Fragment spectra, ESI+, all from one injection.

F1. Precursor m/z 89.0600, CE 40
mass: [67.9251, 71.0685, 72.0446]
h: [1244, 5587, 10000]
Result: Best ion formula, uncertain: C4H9O2+. Possibly formed in the source. Retention time: 13.5 min.

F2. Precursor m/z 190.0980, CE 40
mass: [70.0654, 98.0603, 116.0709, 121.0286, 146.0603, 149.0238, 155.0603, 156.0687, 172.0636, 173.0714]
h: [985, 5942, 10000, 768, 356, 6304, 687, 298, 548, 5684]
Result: Losses from the precursor: NH3 to 173.0714. Fragments with one fitting formula: 98.0603 C5H8NO+, 70.0654 C4H8N+. The spectrum may be mixed. Retention time: 13.5 min.

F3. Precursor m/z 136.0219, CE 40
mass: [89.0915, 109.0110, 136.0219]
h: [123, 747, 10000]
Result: The ion is C7H6NS+. Class: Benzothiazoles. A better scan would help confirm this. Retention time: 13.6 min.
Peak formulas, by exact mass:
- 109.0110: C6H5S+ loss of HCN
- 136.0219: C7H6NS+ precursor

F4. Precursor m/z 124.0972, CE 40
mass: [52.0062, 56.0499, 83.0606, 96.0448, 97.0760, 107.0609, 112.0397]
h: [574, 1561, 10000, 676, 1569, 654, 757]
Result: Unknown. Retention time: 13.5 min.

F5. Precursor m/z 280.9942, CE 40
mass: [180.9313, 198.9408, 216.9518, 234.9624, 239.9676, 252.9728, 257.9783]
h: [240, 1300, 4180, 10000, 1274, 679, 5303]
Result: Reads as inorganic or metal-containing ion. Retention time: 13.5 min.

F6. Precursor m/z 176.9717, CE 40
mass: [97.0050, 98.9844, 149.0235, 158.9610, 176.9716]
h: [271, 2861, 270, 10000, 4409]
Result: [M+H]+ of CH6O6P2; best candidate, uncertain: Medronic acid, O=P(O)(O)CP(=O)(O)O. Class: Organic phosphonic acids and derivatives. Retention time: 13.5 min.
Peak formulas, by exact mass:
- 158.9610: CH5O5P2+ loss of H2O
- 176.9716: CH7O6P2+ precursor
Possible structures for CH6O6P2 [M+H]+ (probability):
- Medronic acid, O=P(O)(O)CP(=O)(O)O (0.54)
- other (0.46)

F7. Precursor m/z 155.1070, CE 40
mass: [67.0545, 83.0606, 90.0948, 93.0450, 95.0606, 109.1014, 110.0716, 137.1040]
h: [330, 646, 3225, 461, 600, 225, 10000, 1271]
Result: Best ion formula, uncertain: C9H15O2+. A better scan would help confirm this. The spectrum may be mixed. Retention time: 13.5 min.

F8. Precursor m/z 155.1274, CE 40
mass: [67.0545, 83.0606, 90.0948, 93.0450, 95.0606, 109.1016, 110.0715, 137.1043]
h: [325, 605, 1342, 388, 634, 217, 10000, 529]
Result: Fragments with one fitting formula: 95.0606 C5H7N2+, 83.0606 C4H7N2+. The spectrum may be mixed. Retention time: 13.5 min.

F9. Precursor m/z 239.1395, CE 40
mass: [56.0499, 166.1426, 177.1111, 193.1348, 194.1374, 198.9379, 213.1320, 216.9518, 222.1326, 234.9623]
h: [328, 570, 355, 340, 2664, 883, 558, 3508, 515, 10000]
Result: The ion is C12H19N2O3+. This ion alone may not settle the call. Much of the strong signal is not assigned to this ion. Retention time: 13.6 min.

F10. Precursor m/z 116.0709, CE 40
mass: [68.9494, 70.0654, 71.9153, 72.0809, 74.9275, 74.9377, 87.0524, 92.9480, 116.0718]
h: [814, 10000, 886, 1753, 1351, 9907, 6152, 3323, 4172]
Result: [M+H]+ of C5H9NO2; probably Proline, O=C(O)C1CCCN1 or a near isomer. Retention time: 13.5 min.

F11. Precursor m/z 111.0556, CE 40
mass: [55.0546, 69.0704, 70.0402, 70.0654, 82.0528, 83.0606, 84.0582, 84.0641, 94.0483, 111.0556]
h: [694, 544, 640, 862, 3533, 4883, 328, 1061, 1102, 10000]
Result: [M+H]+ of C5H6N2O; best candidate, uncertain: Imidazole-4-acetaldehyde, O=CCc1c[nH]cn1. Class: Azoles. A better scan would help confirm this. The spectrum may be mixed. Retention time: 13.5 min.
Peak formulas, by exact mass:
- 55.0546: C4H7+ loss of CN2O
- 83.0606: C4H7N2+ loss of CO
- 111.0556: C5H7N2O+ precursor
Possible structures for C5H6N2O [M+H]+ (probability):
- Imidazole-4-acetaldehyde, O=CCc1c[nH]cn1 (0.69)
- other (0.31)

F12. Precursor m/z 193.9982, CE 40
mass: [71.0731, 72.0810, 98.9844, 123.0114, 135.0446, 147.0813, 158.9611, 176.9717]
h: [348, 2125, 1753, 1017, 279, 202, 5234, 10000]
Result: Likely Medronic acid, O=P(O)(O)CP(=O)(O)O (CH6O6P2, [M+NH4]+). Class: Organic phosphonic acids and derivatives. Retention time: 13.5 min.
Peak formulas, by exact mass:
- 158.9611: CH5O5P2+ loss of H2O + NH3
- 176.9717: CH7O6P2+ loss of NH3
Possible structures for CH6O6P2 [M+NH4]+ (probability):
- Medronic acid, O=P(O)(O)CP(=O)(O)O (0.80)
- other (0.20)

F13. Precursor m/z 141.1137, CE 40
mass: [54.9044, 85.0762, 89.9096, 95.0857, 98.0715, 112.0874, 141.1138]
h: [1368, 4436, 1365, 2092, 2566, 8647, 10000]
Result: [M+H]+ of C6H12N4; probably Methenamine, C1N2CN3CN1CN(C2)C3 or a near isomer. Class: Diazinanes. Retention time: 13.5 min.
Peak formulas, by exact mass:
- 85.0762: C4H9N2+ loss of C2H4N2
- 98.0715: C4H8N3+ loss of C2H5N
- 112.0874: C5H10N3+ loss of CH3N
- 141.1138: C6H13N4+ precursor
Possible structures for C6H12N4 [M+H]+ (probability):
- Methenamine, C1N2CN3CN1CN(C2)C3 (0.36)
- 1,3,5,7-tetrazatricyclo[5.1.1.13,5]decane, C1N2CN1CN1CN(C1)C2 (0.09)
- 1,2,3,4,5,6,7,8-octahydropyrazino[2,3-b]pyrazine, C1CNC2=C(N1)NCCN2 (0.03)
- other (0.52)

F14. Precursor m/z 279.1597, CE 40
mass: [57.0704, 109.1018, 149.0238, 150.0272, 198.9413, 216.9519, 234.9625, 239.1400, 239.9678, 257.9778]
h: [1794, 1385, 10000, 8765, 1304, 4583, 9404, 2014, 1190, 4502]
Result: [M+H]+ of C16H22O4; a weak lead is Dibutyl phthalate, CCCCOC(=O)c1ccccc1C(=O)OCCCC or something close to it. Much of the strong signal is not assigned to this ion. Retention time: 13.5 min.

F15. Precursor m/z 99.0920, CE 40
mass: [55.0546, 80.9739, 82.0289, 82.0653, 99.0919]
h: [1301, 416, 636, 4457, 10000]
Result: C5H11N2+; most likely C5H10N2 as [M+H]+. No structure assigned. The spectrum may be mixed. Retention time: 13.5 min.
Peak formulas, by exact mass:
- 55.0546: C4H7+ loss of CH4N2
- 82.0653: C5H8N+ loss of NH3
- 99.0919: C5H11N2+ precursor
Possible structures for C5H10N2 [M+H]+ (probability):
- 3-methylbut-3-enimidamide, C=C(C)CC(=N)N (0.07)
- piperidin-2-imine, [H]N=C1CCCCN1 (0.06)
- other (0.87)

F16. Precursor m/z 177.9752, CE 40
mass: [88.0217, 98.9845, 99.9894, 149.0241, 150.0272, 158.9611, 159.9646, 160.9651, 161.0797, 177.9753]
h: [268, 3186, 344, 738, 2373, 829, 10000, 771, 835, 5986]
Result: The ion is CH7O6P2+. What was isolated is the M+1 isotope of that ion. Retention time: 13.5 min.

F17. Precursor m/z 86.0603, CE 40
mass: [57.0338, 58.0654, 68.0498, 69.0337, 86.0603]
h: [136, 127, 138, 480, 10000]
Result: [M+H]+ of C4H7NO; a weak lead is 2-Pyrrolidinone, OC1=NCCC1 or something close to it. Retention time: 13.6 min.
Peak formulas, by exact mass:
- 57.0338: C3H5O+ loss of CH3N
- 58.0654: C3H8N+ loss of CO
- 68.0498: C4H6N+ loss of H2O
- 69.0337: C4H5O+ loss of NH3
- 86.0603: C4H8NO+ precursor
Possible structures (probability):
- 2-Pyrrolidinone, OC1=NCCC1 as [M+H]+ (0.32)
- gamma-Aminobutyric acid, NCCCC(=O)O as [M+H-H2O]+ (0.05)
- other (0.63)

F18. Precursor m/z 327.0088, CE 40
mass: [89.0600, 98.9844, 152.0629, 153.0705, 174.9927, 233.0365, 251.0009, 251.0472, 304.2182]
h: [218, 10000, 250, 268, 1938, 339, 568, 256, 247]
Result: Best ion formula, uncertain: C9H19Cl3O4P+. Class: Organic phosphoric acids and derivatives. Retention time: 13.5 min.
Possible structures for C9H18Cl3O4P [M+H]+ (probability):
- Tris(1-chloro-2-propyl)phosphate, CC(CCl)OP(=O)(OC(C)CCl)OC(C)CCl (0.30)
- Tris(2-chloropropyl) phosphate, CC(Cl)COP(=O)(OCC(C)Cl)OCC(C)Cl (0.04)
- other (0.66)

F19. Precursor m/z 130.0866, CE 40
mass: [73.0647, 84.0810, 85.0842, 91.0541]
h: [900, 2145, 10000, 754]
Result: C6H12NO2+; most likely C6H11NO2 as [M+H]+. No structure assigned. Much of the strong signal is not assigned to this ion. Retention time: 13.5 min.

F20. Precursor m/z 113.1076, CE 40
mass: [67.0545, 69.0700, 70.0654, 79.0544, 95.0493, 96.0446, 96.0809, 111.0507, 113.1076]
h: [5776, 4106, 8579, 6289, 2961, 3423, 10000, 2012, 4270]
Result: C6H13N2+; most likely C6H12N2 as [M+H]+. No structure assigned. The spectrum may be mixed. Retention time: 13.6 min.
Peak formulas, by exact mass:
- 67.0545: C5H7+ loss of CH6N2
- 69.0700: C5H9+ loss of CH4N2
- 70.0654: C4H8N+ loss of C2H5N
- 96.0809: C6H10N+ loss of NH3
- 113.1076: C6H13N2+ precursor

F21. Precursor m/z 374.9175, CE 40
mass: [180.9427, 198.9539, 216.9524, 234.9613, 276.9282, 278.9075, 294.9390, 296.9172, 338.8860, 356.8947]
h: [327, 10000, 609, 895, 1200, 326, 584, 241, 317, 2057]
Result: Reads as inorganic or metal-containing ion. Retention time: 13.5 min.

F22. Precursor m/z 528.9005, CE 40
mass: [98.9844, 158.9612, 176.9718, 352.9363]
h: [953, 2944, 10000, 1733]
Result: Reads as inorganic or metal-containing ion. Retention time: 13.5 min.

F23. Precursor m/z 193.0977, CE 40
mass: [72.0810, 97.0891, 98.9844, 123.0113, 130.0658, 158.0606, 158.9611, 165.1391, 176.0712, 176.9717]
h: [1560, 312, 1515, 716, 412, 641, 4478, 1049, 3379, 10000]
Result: Best ion formula, uncertain: C10H13N2O2+. Much of the strong signal is not assigned to this ion. Retention time: 13.5 min.

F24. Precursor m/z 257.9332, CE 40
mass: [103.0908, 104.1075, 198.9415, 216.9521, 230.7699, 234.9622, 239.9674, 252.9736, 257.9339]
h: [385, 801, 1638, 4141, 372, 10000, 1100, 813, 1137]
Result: Reads as inorganic or metal-containing ion. Retention time: 13.5 min.

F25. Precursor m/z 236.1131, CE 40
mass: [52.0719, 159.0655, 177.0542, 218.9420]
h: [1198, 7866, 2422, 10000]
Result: The ion is C9H18NO6+. A better scan would help confirm this. The spectrum may be mixed. Retention time: 13.5 min.

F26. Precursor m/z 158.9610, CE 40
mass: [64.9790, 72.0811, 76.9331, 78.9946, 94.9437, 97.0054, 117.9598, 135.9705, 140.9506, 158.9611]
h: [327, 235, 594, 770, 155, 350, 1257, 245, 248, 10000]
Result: Best ion formula, uncertain: CH5O5P2+. Possibly formed in the source. Retention time: 13.6 min.

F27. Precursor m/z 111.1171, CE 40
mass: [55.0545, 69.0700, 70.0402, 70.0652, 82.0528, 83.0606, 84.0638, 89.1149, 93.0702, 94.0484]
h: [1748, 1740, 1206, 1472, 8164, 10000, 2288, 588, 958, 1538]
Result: Fragments with one fitting formula: 69.0700 C5H9+, 55.0545 C4H7+. The spectrum may be mixed. Retention time: 13.5 min.

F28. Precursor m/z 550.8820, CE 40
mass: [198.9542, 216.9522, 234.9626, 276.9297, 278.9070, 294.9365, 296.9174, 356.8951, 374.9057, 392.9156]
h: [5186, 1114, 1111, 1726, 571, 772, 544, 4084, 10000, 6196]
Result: Reads as inorganic or metal-containing ion. Retention time: 13.5 min.

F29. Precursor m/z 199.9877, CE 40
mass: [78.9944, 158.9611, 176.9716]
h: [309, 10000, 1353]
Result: Best ion formula, uncertain: C3H8NO5P2+. Retention time: 13.5 min.
Peak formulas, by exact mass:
- 158.9611: CH5O5P2+ loss of C2H3N

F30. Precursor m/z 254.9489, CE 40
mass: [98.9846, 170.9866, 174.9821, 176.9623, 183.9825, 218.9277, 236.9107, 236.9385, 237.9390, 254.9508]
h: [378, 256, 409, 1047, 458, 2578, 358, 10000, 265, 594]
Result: Reads as inorganic or metal-containing ion. Retention time: 13.5 min.

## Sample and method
Acquired on: Thermo Q Exactive HF-X Orbitrap
Preparation in this study: Serum extracted with 10 volumes ice-cold 80% methanol with 13C6-hippuric acid internal standard; HILIC (SeQuant ZIC-pHILIC) LC-MS on Q Exactive HF-X, full MS with polarity switching; pooled QC with data-dependent MS/MS.
Run type: pooled QC
Method: positive ion data-dependent MS/MS
Sample: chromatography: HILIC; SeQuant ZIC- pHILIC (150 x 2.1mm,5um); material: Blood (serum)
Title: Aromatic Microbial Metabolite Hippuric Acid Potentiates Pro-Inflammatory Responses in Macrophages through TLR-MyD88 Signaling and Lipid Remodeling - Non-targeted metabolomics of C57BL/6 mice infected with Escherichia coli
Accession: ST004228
